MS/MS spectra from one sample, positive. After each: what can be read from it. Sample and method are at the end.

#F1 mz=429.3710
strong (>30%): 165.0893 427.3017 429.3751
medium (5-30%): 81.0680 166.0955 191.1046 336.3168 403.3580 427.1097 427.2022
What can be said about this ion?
Composition C29H49O2+; not identified further. This scan alone may not settle the call. Some main peaks are unassigned, so the spectrum may be mixed. Eluted at 9.1 min.

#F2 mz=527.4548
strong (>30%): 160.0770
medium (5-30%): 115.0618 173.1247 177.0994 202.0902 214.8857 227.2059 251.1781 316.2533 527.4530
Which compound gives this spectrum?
Best ion formula, uncertain: C34H59N2O2+. Eluted at 9.1 min.

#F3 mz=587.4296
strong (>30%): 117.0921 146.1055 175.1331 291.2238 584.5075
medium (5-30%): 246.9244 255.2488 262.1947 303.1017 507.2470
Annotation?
Best ion formula, uncertain: C36H59O6+. This scan alone may not settle the call. Eluted at 9.1 min.

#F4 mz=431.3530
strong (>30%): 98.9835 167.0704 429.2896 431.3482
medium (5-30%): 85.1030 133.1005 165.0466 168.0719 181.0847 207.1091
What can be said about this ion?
Best ion formula, uncertain: C28H47O3+. This scan alone may not settle the call. Some main peaks are unassigned, so the spectrum may be mixed. Eluted at 9.2 min.

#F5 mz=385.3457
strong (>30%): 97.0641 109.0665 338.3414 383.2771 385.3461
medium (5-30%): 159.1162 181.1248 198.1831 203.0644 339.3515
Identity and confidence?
Best ion formula, uncertain: C27H45O+. Eluted at 9.4 min.

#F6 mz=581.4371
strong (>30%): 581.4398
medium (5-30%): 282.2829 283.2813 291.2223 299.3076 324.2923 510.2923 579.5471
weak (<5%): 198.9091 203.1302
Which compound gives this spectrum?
Best ion formula, uncertain: C32H62NaO7+. This scan alone may not settle the call. Eluted at 9.2 min.

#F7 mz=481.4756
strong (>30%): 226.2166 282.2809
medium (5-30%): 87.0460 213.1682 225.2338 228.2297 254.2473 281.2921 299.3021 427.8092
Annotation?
Best ion formula, uncertain: C30H61N2O2+. This scan alone may not settle the call. Eluted at 9.1 min.

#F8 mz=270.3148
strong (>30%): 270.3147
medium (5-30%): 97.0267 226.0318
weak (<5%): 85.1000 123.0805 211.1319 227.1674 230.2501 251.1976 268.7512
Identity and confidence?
Best ion formula, uncertain: C18H40N+. Eluted at 9.3 min.

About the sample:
Species: Homo sapiens
Acquired on: maXis
Study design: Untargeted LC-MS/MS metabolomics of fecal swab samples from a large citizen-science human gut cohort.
Clinical group: healthy
Material: feces
Extract: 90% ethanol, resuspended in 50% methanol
Dataset: AmericanGut3K dataset
Keywords: Fecal
Repository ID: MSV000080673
